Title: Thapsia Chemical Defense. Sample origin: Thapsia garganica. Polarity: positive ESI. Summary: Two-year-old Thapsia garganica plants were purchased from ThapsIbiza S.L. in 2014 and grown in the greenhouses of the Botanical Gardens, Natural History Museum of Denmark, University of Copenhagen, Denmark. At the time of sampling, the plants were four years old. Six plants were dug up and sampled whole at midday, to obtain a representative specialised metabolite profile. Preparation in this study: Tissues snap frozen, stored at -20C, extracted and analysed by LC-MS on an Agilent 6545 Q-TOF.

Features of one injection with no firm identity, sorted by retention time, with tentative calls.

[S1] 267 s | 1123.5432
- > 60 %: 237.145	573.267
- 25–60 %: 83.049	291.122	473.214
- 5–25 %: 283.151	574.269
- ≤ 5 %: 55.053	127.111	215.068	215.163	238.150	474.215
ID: Ion formula probably C58H84NaO20+. Class: Benzodioxoles.
Peak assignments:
  83.049 C5H7O+
  237.145 C12H22NaO3+
  291.122 C16H19O5+

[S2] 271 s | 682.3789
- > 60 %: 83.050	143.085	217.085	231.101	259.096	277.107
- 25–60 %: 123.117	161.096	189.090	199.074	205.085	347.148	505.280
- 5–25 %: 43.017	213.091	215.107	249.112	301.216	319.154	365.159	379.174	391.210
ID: [M+NH4]+ of C35H52O12; a weak lead is CC=C(C)C(=O)OC1C(C)=C2C(C1OC(=O)CCCCCCC)C(C)(OC(C)=O)CC(OC(=O)C(C)CC)C1(O)C2OC(=O)C1(C)O or something close to it. Class: Carboxylic acids and derivatives.
Peak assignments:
  43.017 C2H3O+
  83.050 C5H7O+
  123.117 C9H15+
  143.085 C11H11+
  161.096 C11H13O+
  189.090 C12H13O2+
  199.074 C13H11O2+
  205.085 C12H13O3+
  213.091 C14H13O2+
  215.107 C14H15O2+
  217.085 C13H13O3+
  231.101 C14H15O3+
  249.112 C14H17O4+
  259.096 C15H15O4+
  277.107 C15H17O5+
  301.216 C20H29O2+
  319.154 C18H23O5+
  347.148 C19H23O6+
  365.159 C19H25O7+
  379.174 C20H27O7+
  391.210 C22H31O6+
  505.280 C28H41O8+ (C7H15NO4 lost)
Structure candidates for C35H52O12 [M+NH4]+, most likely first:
  CC=C(C)C(=O)OC1C(C)=C2C(C1OC(=O)CCCCCCC)C(C)(OC(C)=O)CC(OC(=O)C(C)CC)C1(O)C2OC(=O)C1(C)O, p=6%
  CC=C(C)C(=O)OC1C(C)=C2C(C1OC(=O)CCCC(C)CC)C(C)(OC(C)=O)CC(OC(=O)C(C)CC)C1(O)C2OC(=O)C1(C)O, p=5%
  other, p=89%

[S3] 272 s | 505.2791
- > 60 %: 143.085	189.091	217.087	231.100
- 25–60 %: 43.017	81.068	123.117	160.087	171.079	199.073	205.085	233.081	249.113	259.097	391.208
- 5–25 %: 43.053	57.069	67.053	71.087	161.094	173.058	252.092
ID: Ion formula probably C28H41O8+.
Peak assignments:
  43.017 C2H3O+
  57.069 C4H9+
  67.053 C5H7+
  123.117 C9H15+
  143.085 C11H11+
  160.087 C11H12O+•
  171.079 C12H11O+
  173.058 C11H9O2+
  189.091 C12H13O2+
  205.085 C12H13O3+
  217.087 C13H13O3+
  231.100 C14H15O3+
  233.081 C13H13O4+
  249.113 C14H17O4+
  252.092 C20H12+•
  259.097 C15H15O4+
  391.208 C22H31O6+ (C6H10O2 lost)
Structure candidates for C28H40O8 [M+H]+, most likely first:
  C=CCCCc1cc(O)c(CC=C(C)CCC=C(C)C)c(OCC2COC(O)C(O)C2O)c1C(=O)O, p=15%
  other, p=85%

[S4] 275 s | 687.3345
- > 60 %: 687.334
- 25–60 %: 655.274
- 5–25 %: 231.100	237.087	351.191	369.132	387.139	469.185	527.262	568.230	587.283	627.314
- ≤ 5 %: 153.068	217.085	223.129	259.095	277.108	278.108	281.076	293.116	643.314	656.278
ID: Ion formula probably C35H52NaO12+.
Peak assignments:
  217.085 C13H13O3+
  223.129 C11H20NaO3+
  237.087 C14H14NaO2+
  277.108 C15H17O5+
  281.076 C15H14NaO4+
  351.191 C21H28NaO3+
  387.139 C19H24NaO7+
  469.185 C24H30NaO8+
  687.334 C35H52NaO12+ (precursor)

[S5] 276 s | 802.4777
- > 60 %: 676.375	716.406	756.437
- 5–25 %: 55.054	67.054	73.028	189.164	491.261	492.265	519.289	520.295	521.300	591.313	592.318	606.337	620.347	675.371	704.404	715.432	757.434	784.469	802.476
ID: Losses from the precursor: H2O to 784.469, C2H6O to 756.437. By mass alone: 73.028 C3H5O2+, 67.054 C5H7+, 55.054 C4H7+. Formula: undetermined. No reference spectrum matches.

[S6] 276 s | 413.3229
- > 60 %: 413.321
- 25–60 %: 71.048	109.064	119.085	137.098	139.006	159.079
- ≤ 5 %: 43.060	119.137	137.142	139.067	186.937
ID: C22H46NaO5+; most likely C22H46O5 as [M+Na]+. No structure assigned. A better scan would help confirm this.
Peak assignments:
  71.048 C4H7O+
  109.064 C7H9O+
  119.085 C9H11+
  413.321 C22H46NaO5+ (precursor)
Structure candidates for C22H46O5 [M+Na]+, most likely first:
  2-[2-[2-(2-tetradecoxyethoxy)ethoxy]ethoxy]ethanol, CCCCCCCCCCCCCCOCCOCCOCCOCCO, p=35%
  other, p=65%

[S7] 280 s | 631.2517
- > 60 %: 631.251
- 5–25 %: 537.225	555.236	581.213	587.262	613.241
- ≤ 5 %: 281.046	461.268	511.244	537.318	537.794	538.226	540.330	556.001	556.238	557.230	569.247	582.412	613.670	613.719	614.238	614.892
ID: Losses from the precursor: H2O to 613.241, CO2 to 587.262. Ranked ion formulas (unconfirmed): C31H39N2O12+ (score 0.11, explains 79%); C28H43N2O12S+ (score 0.10, explains 79%). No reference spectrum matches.

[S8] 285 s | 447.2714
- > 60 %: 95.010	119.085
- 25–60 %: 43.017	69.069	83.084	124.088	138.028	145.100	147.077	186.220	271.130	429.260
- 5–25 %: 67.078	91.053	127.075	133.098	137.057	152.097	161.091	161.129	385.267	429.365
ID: Losses from the precursor: H2O to 429.260. By mass alone: 161.091 C6H13N2O3+, 127.075 C7H11O2+, 119.085 C9H11+, 83.084 C6H11+, 69.069 C5H9+, 43.017 C2H3O+. Ranked ion formulas (unconfirmed): C24H40NaO6+ (score 0.25, explains 83%). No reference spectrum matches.
